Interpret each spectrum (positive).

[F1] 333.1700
81.0702 8 C6H9+
93.0675 7
105.0398 4
107.0860 4 C8H11+
128.9570 4
135.1173 9 C10H15+ (loss of C9H10O5)
136.1208 8
149.0614 100 C9H9O2+ (loss of C10H16O3)
149.8360 3
150.0665 22
153.1289 17 C10H17O+ (loss of C9H8O4)
163.0411 27 C9H7O3+ (loss of C10H18O2)
199.0535 6
202.0585 4
205.0855 9 C12H13O3+ (loss of C7H12O2)
210.9435 7
215.0344 4
225.0182 4
238.9119 3
250.0986 5
255.9436 7
260.1084 3
273.0281 3
279.8518 6
310.9456 4
313.1307 6
315.1154 3
318.0096 5
Result: Ion C19H25O5+, likely [M+H]+ of C19H24O5; structure open. Estimated probability 0.74. Elutes at 4.5 min.
Possible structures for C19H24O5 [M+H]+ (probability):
- Marmin, CC(=CCOc1ccc2ccc(=O)oc2c1)CCC(O)C(C)(C)O (14%)
- [2-(1,3-benzodioxol-5-yl)-2-oxoethyl] 4-cyclohexylbutanoate, O=C(CCCC1CCCCC1)OCC(=O)c1ccc2c(c1)OCO2 (3%)
- none of these (83%)

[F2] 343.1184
125.0247 2 C6H5O3+
147.0846 2
153.0174 1
181.0187 3
186.0653 1
202.0396 1
221.9034 1
243.0588 1
278.9157 1
283.0562 2
285.0745 11 C16H13O5+ (loss of C3H6O)
286.0687 1
299.1083 2
299.2592 2
300.9193 2
310.9949 2
312.9629 2
312.9928 2
313.0147 1
313.0727 49 C17H13O6+ (loss of C2H6)
313.1441 2
314.0795 11
315.0856 2
316.1586 2
328.0992 9
329.1081 3
330.0692 2
343.1186 100 C19H19O6+ (precursor)
Result: Tentatively 6-Demethoxytangeretin, COc1ccc(-c2cc(=O)c3c(OC)cc(OC)c(OC)c3o2)cc1 or a related isomer (C19H18O6, [M+H]+). This scan alone may not settle the call. Estimated probability 0.54. Elutes at 4.9 min.
Possible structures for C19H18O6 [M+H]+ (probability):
- 6-Demethoxytangeretin, COc1ccc(-c2cc(=O)c3c(OC)cc(OC)c(OC)c3o2)cc1 (30%)
- Scutellarein tetramethyl ether, COc1ccc(-c2cc(=O)c3c(OC)c(OC)c(OC)cc3o2)cc1 (3%)
- none of these (67%)

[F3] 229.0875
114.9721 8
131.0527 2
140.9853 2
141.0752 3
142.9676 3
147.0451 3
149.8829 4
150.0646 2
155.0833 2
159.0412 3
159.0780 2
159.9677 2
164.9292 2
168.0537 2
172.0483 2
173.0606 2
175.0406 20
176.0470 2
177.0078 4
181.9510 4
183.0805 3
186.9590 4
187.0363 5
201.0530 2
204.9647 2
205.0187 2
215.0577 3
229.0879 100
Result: Best ion formula, uncertain: C14H13O3+. Elutes at 3.5 min.

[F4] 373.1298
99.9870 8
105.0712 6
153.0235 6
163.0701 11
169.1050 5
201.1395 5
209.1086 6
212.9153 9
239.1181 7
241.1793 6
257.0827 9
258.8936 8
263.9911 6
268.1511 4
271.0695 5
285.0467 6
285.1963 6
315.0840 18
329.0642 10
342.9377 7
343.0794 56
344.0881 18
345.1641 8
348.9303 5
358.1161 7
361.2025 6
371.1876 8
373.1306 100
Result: Composition C20H21O7+; not identified further. This scan alone may not settle the call. Elutes at 4.6 min.

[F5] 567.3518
139.1347 3
167.0834 5 C8H11N2O2+
178.0516 4 C9H8NO3+
185.0938 7 C8H13N2O3+
224.1068 7
225.1078 3
242.1135 9 C10H16N3O4+
243.1180 4
251.1648 3
301.0650 3
327.2055 9
337.1079 9
355.1991 17 C16H27N4O5+
356.2014 4
407.3217 2
426.2873 3
440.2814 3
450.3128 5
454.2711 6
455.2292 3 C19H31N6O7+ (loss of C8H16)
460.8740 3
468.2871 5
485.2840 3
522.1537 2
522.3304 2 C26H44N5O6+ (loss of CH3NO)
527.0108 3
539.3563 5 C26H47N6O6+ (loss of CO)
567.3507 100 C27H47N6O7+ (precursor)
Result: Best ion formula, uncertain: C27H47N6O7+. Estimated probability 0.58. Elutes at 3.8 min.
Possible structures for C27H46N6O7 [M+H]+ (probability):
- Cyclo(glycylleucylvalylleucylprolylseryl), CC(C)CC1N=C(O)C(C(C)C)N=C(O)C(CC(C)C)N=C(O)CN=C(O)C(CO)N=C(O)C2CCCN2C1=O (38%)
- none of these (62%)

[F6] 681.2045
85.0279 6 C4H5O2+
153.0207 27
154.0225 4
159.0248 6
161.0649 5
165.0219 5
189.0453 10
190.0447 5
195.0334 4
197.0687 4
213.0401 6 C9H9O6+
231.0556 14
262.0231 6
267.0769 6
285.0797 13 C16H13O5+
287.0914 100 C16H15O5+
288.0981 7
293.0607 5
317.2426 5
329.1277 6
377.1031 9 C22H17O6+
424.0780 5
493.2935 4
535.1473 12 C25H27O13+ (loss of C6H10O4)
655.0072 4
664.8923 5
679.1617 6
679.2164 4
Result: Best ion formula, uncertain: C31H37O17+. Estimated probability 0.83. Elutes at 3.9 min.

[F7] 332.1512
93.0708 5 C7H9+
95.0842 4
105.0362 4
129.0231 4
135.1161 5 C10H15+ (loss of C8H7NO5)
149.0369 11
149.0605 100 C9H9O2+ (loss of C9H13NO3)
150.0650 12
153.1302 6
163.0376 7
174.8947 4
185.9893 5
216.9432 4
265.9324 5
269.2213 4
272.9389 4
284.2156 5
297.1531 8
311.1557 3
315.2546 3
327.9521 4
Result: Composition C18H22NO5+; not identified further. This scan alone may not settle the call. Estimated probability 0.95. Elutes at 4.6 min.

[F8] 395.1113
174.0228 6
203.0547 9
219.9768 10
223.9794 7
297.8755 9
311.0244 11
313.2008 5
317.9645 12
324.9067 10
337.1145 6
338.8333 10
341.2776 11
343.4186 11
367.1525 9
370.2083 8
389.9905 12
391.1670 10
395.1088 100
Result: Best ion formula, uncertain: C20H20NaO7+. This scan alone may not settle the call. Elutes at 4.9 min.

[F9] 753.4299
153.1013 5
198.1253 12 C9H16N3O2+
201.0375 4
206.9384 4
217.1349 17 C13H17N2O+
226.1202 28 C10H16N3O3+
242.1507 8 C11H20N3O3+
245.1316 8
294.1782 4 C10H24N5O5+
311.2093 4
339.1989 14
340.2070 6
396.2273 14
436.2550 4
436.2786 4
442.2416 9
470.2408 14
482.3034 5
509.3085 8
510.3122 5
555.3272 6
606.3748 6
640.2450 5
640.3365 9 C33H46N5O8+ (loss of C5H11N3)
641.3558 7
711.9590 4
725.4375 11 C37H57N8O7+ (loss of CO)
753.4312 100 C38H57N8O8+ (precursor)
Result: Ion C38H57N8O8+, likely [M+H]+ of C38H56N8O8; structure open. Likely class: Carboxylic acids and derivatives. This scan alone may not settle the call. Estimated probability 0.88. Elutes at 4.6 min.

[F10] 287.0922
95.0882 4
97.0652 4 C6H9O+ (loss of C10H6O4)
99.0405 6
119.0862 6 C9H11+ (loss of C7H4O5)
129.0192 6 C5H5O4+ (loss of C11H10O)
133.0660 6 C9H9O+ (loss of C7H6O4)
135.0849 4
137.0569 4
152.0366 5
153.0186 96 C7H5O4+ (loss of C9H10O)
154.0205 3
161.0599 40 C10H9O2+ (loss of C6H6O3)
171.0285 14 C7H7O5+ (loss of C9H8)
174.1407 3
179.0349 6 C9H7O4+ from *C1CC(=O)c2c(O)cc(O)cc2O1
198.9315 7
201.0524 8
221.0145 2
229.0769 4
255.1077 4
265.0796 2
272.1566 4
273.0535 4
283.0813 3
287.0907 100 C16H15O5+ (precursor)
Result: Likely isosakuranetin, COc1ccc(C2CC(=O)c3c(O)cc(O)cc3O2)cc1 (C16H14O5, [M+H]+). Likely class: Flavonoids. Estimated probability 0.86. Elutes at 3.6 min.
Possible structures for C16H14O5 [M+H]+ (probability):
- isosakuranetin, COc1ccc(C2CC(=O)c3c(O)cc(O)cc3O2)cc1 (86%)
- none of these (14%)

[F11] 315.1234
105.0343 14 C7H5O+
149.0603 100 C9H9O2+ (loss of C9H10O3)
150.0521 11
150.0725 13
150.0968 7
153.1281 6
163.0381 6
175.0296 8
195.0045 10
200.9880 7
234.9518 6
249.1438 5
274.9193 10
285.9387 9
310.8587 4
Result: Ion C18H19O5+, likely [M+H]+ of C18H18O5; structure open. This scan alone may not settle the call. Estimated probability 0.84. Elutes at 4.5 min.
Possible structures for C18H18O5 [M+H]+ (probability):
- Diethylene glycol dibenzoate, O=C(OCCOCCOC(=O)c1ccccc1)c1ccccc1 (25%)
- none of these (75%)

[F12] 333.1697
76.0274 3
93.0731 7
105.0361 7
107.0487 3
107.0840 4
110.1004 3
119.0536 3
125.1352 6
135.1194 20
136.1191 6
149.0599 54 C9H9O2+ (loss of C10H16O3)
150.0629 14
151.0542 4
153.1292 66 C10H17O+ (loss of C9H8O4)
159.0480 3
163.0398 100 C9H7O3+ (loss of C10H18O2)
164.0417 12
169.0615 3
189.0537 5
202.9604 3
209.0143 3
213.0599 3
293.0718 3
297.0607 3
297.1197 4
297.1514 11 C19H21O3+ (loss of 2 H2O)
298.1493 3
331.2118 3
Result: Best ion formula, uncertain: C19H25O5+. This scan alone may not settle the call. Estimated probability 0.81. Elutes at 4.4 min.

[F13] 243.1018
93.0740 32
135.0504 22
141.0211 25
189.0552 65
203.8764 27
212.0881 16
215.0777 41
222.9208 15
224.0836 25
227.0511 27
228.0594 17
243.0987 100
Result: Best ion formula, uncertain: C15H15O3+. Elutes at 4.3 min.

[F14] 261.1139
109.1019 5 C8H13+ (loss of C7H4O4)
120.1165 10
131.0487 34 C9H7O+ (loss of C6H10O3)
132.0448 9
143.8886 10
178.0612 6
189.0561 100 C11H9O3+ (loss of C4H8O)
213.0352 12
213.0750 8
217.0846 4
220.9280 6
229.0346 5
230.0473 4
231.0989 7
243.0998 14
261.1136 40 C15H17O4+ (precursor)
Result: Ion C15H17O4+, likely [M+H]+ of C15H16O4; structure open. This scan alone may not settle the call. Estimated probability 0.82. Elutes at 4.4 min.

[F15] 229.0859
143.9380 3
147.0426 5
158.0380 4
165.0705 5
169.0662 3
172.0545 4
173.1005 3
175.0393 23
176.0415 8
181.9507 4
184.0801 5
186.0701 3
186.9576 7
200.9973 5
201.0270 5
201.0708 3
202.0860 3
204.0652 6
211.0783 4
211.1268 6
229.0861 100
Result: Composition C14H13O3+; not identified further. Elutes at 4.6 min.

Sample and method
Organism or sample type: Citrus sinensis
Mass spectrometer: maXis 4G
Preparation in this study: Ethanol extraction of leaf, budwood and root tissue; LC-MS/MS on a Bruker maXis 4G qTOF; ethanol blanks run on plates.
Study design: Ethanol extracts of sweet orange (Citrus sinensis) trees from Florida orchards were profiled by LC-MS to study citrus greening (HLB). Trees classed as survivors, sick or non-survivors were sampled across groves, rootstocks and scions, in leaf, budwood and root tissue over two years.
Run details: material: Leaf; strain: Ruby Red scion; disease rating: 4; extract: ethanol; genotype: rootstock 897 (Cleo x Flying Dragon Trifoliate); setting: orchard grove; health: Sick
Study: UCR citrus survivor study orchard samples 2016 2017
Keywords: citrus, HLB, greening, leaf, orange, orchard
